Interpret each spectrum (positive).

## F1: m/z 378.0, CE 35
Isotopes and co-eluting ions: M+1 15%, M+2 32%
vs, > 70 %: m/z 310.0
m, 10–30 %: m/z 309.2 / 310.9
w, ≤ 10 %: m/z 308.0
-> Tentative composition C15H17Cl3N3O2+. What was isolated is the M+2 isotope of that ion. Elutes at 2763 s.

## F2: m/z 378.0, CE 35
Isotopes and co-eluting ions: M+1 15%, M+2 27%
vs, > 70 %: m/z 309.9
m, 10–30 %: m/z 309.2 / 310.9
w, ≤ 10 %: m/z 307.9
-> Tentative composition C15H17Cl3N3O2+. What was isolated is the M+2 isotope of that ion. Elutes at 2769 s.

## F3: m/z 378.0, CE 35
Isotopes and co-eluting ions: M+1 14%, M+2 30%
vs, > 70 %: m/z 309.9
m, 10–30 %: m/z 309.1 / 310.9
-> Tentative composition C15H17Cl3N3O2+. What was isolated is the M+2 isotope of that ion. Elutes at 2774 s.

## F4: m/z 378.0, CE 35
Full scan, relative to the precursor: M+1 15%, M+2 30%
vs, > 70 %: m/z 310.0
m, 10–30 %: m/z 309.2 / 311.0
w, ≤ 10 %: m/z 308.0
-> Tentative composition C15H17Cl3N3O2+. What was isolated is the M+2 isotope of that ion. Elutes at 2780 s.

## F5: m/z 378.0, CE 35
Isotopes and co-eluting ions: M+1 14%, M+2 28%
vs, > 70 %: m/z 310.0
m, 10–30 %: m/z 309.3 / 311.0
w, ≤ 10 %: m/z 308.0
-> [M+H]+ of C15H16Cl3N3O2, probably Prochloraz, CCCN(CCOc1c(Cl)cc(Cl)cc1Cl)C(=O)n1ccnc1. What was isolated is the M+2 isotope of that ion. Confidence 0.87. Elutes at 2791 s.

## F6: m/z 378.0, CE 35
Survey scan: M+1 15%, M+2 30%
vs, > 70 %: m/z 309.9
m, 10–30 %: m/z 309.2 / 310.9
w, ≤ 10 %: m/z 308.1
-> Tentative composition C15H17Cl3N3O2+. What was isolated is the M+2 isotope of that ion. Elutes at 2797 s.

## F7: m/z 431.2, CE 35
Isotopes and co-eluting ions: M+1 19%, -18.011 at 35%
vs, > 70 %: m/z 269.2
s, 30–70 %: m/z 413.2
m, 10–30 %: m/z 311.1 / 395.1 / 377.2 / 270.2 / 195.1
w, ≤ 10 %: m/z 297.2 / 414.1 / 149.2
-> Tentative composition C21H35O9+. This spectrum alone may not be enough to confirm it. Elutes at 2798 s.

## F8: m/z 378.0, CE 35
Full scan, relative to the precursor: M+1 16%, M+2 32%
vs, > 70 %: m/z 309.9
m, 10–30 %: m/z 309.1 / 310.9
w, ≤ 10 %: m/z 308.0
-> Tentative composition C15H17Cl3N3O2+. What was isolated is the M+2 isotope of that ion. Elutes at 2802 s.

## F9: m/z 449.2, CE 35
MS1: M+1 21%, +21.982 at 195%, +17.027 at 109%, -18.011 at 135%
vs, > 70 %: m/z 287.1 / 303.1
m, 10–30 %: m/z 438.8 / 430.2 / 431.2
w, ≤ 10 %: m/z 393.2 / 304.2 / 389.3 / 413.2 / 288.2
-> Tentative composition C22H33N4O6+. This spectrum alone may not be enough to confirm it. Elutes at 2805 s.

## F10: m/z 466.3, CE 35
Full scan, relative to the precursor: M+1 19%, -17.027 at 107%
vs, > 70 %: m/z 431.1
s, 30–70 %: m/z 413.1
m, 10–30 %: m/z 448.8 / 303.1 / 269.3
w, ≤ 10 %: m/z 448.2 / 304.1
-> Tentative composition C21H40NO10+. This spectrum alone may not be enough to confirm it. Elutes at 2807 s.

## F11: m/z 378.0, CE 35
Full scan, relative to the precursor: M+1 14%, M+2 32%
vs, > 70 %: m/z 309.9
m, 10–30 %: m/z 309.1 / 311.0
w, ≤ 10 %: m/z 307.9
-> Tentative composition C15H17Cl3N3O2+. What was isolated is the M+2 isotope of that ion. Elutes at 2808 s.

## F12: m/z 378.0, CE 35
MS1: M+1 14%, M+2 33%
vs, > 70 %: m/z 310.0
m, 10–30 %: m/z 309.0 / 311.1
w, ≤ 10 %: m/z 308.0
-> Tentative composition C15H17Cl3N3O2+. What was isolated is the M+2 isotope of that ion. Elutes at 2813 s.

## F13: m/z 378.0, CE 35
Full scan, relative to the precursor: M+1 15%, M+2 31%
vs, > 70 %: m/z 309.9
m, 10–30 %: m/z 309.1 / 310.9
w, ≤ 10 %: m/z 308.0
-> Tentative composition C15H17Cl3N3O2+. What was isolated is the M+2 isotope of that ion. Elutes at 2819 s.

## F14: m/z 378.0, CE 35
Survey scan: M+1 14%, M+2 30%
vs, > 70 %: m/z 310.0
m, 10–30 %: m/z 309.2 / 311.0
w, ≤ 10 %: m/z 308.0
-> Tentative composition C15H17Cl3N3O2+. What was isolated is the M+2 isotope of that ion. Elutes at 2830 s.

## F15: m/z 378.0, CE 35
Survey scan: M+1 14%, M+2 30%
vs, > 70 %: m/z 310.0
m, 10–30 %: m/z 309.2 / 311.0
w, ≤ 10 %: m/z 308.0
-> Tentative composition C15H17Cl3N3O2+. What was isolated is the M+2 isotope of that ion. Elutes at 2836 s.

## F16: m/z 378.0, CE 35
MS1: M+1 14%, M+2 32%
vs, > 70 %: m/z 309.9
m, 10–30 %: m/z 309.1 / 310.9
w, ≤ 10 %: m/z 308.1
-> Tentative composition C15H17Cl3N3O2+. What was isolated is the M+2 isotope of that ion. Elutes at 2841 s.

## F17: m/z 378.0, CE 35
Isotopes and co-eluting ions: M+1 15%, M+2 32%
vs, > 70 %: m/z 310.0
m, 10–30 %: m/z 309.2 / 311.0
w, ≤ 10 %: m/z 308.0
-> Tentative composition C15H17Cl3N3O2+. What was isolated is the M+2 isotope of that ion. Elutes at 2847 s.

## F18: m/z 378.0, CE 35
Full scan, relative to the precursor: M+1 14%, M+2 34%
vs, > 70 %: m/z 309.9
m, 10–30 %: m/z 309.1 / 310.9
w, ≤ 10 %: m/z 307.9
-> Tentative composition C15H17Cl3N3O2+. What was isolated is the M+2 isotope of that ion. Elutes at 2852 s.

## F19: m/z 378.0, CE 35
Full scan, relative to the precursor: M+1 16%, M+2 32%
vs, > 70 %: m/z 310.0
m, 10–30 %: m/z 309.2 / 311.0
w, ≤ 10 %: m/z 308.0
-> Tentative composition C15H17Cl3N3O2+. What was isolated is the M+2 isotope of that ion. Elutes at 2858 s.

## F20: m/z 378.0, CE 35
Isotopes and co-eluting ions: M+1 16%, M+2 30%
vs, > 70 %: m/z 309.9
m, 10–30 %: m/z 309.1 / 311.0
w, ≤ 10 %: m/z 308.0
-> Tentative composition C15H17Cl3N3O2+. What was isolated is the M+2 isotope of that ion. Elutes at 2864 s.

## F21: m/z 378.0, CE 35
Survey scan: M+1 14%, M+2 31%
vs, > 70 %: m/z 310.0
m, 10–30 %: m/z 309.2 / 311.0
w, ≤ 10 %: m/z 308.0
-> Tentative composition C15H17Cl3N3O2+. What was isolated is the M+2 isotope of that ion. Elutes at 2875 s.

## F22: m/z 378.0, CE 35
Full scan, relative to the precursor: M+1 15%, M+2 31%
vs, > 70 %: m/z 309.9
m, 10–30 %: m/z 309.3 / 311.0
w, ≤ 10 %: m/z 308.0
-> Tentative composition C15H17Cl3N3O2+. What was isolated is the M+2 isotope of that ion. Elutes at 2880 s.

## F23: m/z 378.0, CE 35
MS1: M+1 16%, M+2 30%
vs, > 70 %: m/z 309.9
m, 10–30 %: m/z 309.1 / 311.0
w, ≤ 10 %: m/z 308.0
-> Tentative composition C15H17Cl3N3O2+. What was isolated is the M+2 isotope of that ion. Elutes at 2886 s.

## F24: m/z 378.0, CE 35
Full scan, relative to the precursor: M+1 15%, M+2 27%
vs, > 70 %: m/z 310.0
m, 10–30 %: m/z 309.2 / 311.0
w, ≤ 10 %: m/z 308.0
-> Tentative composition C15H17Cl3N3O2+. What was isolated is the M+2 isotope of that ion. Elutes at 2891 s.

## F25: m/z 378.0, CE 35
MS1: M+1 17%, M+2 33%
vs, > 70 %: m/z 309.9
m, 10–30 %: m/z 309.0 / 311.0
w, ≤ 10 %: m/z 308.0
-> Tentative composition C15H17Cl3N3O2+. What was isolated is the M+2 isotope of that ion. Elutes at 2897 s.

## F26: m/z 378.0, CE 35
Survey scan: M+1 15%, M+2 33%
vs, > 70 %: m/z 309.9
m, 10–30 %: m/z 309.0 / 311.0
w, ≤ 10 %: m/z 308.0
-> Tentative composition C15H17Cl3N3O2+. What was isolated is the M+2 isotope of that ion. Elutes at 2908 s.

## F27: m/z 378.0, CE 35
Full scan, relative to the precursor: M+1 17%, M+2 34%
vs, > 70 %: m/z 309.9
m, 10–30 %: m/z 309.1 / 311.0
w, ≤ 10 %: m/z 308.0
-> Tentative composition C15H17Cl3N3O2+. What was isolated is the M+2 isotope of that ion. Elutes at 2914 s.

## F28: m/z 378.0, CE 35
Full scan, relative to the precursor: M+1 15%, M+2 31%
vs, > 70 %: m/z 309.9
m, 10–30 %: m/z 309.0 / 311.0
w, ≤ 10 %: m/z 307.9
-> Tentative composition C15H17Cl3N3O2+. What was isolated is the M+2 isotope of that ion. Elutes at 2919 s.

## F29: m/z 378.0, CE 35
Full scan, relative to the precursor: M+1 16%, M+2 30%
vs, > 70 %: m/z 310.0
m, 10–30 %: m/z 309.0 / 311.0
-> Tentative composition C15H17Cl3N3O2+. What was isolated is the M+2 isotope of that ion. Elutes at 2925 s.

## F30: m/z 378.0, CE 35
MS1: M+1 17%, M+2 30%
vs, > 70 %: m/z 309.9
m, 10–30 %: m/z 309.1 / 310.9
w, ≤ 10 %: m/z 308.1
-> Tentative composition C15H17Cl3N3O2+. What was isolated is the M+2 isotope of that ion. Elutes at 2931 s.

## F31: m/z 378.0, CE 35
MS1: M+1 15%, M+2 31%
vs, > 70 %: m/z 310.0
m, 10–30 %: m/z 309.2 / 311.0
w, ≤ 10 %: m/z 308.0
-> Tentative composition C15H17Cl3N3O2+. What was isolated is the M+2 isotope of that ion. Elutes at 2936 s.

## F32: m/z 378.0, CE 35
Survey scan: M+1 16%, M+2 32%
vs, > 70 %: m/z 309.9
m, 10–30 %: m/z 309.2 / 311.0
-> Tentative composition C15H17Cl3N3O2+. What was isolated is the M+2 isotope of that ion. Elutes at 2942 s.

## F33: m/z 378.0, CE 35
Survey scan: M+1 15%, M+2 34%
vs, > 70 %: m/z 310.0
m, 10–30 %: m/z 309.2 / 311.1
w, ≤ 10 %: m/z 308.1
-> Tentative composition C15H17Cl3N3O2+. What was isolated is the M+2 isotope of that ion. Elutes at 2953 s.

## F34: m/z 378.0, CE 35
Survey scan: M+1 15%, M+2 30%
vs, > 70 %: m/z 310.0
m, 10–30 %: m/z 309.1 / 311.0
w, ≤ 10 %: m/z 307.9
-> Tentative composition C15H17Cl3N3O2+. What was isolated is the M+2 isotope of that ion. Elutes at 2959 s.

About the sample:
Species named by the depositors: Lotus japonicus
Instrument: LTQ-FT (Thermo Fisher Scientific)
Sample metadata: ecotype: B-129; tissue: flower; organism: Lotus japonicus
Dataset: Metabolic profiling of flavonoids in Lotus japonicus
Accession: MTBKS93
